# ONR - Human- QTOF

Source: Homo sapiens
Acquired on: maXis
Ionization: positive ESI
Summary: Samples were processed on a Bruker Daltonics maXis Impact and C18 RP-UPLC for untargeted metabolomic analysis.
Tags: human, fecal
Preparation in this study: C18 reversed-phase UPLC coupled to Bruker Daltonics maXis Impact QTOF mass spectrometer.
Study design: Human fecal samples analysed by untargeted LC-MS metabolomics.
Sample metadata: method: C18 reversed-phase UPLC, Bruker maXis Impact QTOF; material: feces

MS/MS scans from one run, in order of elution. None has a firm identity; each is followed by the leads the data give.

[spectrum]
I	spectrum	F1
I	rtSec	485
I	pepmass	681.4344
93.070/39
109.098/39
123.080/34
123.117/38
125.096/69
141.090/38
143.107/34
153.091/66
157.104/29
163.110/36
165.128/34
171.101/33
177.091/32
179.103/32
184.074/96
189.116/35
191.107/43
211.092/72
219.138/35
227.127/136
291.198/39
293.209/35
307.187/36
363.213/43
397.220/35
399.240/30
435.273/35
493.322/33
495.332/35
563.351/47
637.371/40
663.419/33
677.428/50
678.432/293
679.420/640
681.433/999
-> Best ion formula, uncertain: C39H62NaO8+. A better scan would help confirm this.

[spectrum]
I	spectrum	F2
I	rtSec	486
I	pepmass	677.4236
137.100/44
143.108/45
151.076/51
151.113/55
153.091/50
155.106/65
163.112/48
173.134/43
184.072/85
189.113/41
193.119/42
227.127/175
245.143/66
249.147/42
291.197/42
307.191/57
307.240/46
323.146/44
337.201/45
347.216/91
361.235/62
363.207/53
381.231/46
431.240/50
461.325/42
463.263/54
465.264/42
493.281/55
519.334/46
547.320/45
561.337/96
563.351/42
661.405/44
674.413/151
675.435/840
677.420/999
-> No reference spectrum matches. Formula: undetermined. Low-mass fragments fit 163.112 C11H15O+, 155.106 C9H15O2+.

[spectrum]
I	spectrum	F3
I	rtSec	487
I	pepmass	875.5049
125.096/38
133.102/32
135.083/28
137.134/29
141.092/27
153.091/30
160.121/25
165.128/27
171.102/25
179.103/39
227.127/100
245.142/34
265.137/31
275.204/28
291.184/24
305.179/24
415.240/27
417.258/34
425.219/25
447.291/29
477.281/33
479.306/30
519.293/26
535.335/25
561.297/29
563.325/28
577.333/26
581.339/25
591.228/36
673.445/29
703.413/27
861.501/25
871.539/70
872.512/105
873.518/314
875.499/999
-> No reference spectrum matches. Formula: undetermined. Low-mass fragments fit 125.096 C8H13O+.

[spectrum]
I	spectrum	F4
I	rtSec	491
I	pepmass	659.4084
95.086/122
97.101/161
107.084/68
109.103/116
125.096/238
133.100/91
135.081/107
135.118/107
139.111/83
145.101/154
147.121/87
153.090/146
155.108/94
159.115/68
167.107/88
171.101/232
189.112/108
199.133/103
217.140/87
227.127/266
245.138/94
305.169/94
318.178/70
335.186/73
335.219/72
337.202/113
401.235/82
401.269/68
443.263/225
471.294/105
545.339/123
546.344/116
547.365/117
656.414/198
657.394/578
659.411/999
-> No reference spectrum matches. Formula: undetermined. Low-mass fragments fit 171.101 C9H15O3+, 167.107 C10H15O2+, 145.101 C11H13+, 139.111 C9H15O+, 97.101 C7H13+, 95.086 C7H11+.

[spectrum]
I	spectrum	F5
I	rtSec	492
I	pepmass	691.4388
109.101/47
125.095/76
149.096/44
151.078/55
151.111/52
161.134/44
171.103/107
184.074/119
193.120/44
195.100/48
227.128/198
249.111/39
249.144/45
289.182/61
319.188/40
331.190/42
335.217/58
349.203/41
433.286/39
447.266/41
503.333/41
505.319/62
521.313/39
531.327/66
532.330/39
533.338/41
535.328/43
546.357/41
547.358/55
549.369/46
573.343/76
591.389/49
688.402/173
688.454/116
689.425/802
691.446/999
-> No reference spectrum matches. Formula: undetermined. Low-mass fragments fit 149.096 C10H13O+, 109.101 C8H13+.

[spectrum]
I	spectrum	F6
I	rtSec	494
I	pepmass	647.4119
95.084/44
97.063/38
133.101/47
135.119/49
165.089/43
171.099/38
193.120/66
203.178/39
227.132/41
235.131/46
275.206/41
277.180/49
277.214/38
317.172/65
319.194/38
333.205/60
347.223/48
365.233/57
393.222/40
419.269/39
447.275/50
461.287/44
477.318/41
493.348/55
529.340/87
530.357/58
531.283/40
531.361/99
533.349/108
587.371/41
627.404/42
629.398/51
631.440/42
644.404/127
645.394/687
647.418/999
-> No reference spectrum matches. Formula: undetermined. Low-mass fragments fit 133.101 C10H13+.

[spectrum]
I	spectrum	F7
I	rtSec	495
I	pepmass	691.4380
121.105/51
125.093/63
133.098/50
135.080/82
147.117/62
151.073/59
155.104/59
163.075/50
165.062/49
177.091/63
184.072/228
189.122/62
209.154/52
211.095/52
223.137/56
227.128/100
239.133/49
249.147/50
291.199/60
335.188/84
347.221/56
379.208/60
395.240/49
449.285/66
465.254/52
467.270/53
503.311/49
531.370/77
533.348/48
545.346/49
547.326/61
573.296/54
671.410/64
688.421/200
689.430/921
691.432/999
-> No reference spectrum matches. Formula: undetermined. Low-mass fragments fit 147.117 C11H15+, 135.080 C9H11O+.

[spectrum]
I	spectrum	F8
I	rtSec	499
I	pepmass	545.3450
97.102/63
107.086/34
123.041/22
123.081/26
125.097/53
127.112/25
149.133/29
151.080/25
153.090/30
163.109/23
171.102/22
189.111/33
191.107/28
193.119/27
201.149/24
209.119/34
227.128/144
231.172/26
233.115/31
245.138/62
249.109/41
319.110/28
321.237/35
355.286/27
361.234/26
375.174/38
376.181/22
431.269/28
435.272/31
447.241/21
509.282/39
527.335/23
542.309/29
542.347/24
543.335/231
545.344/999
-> Best ion formula, uncertain: C32H49O7+. A better scan would help confirm this.
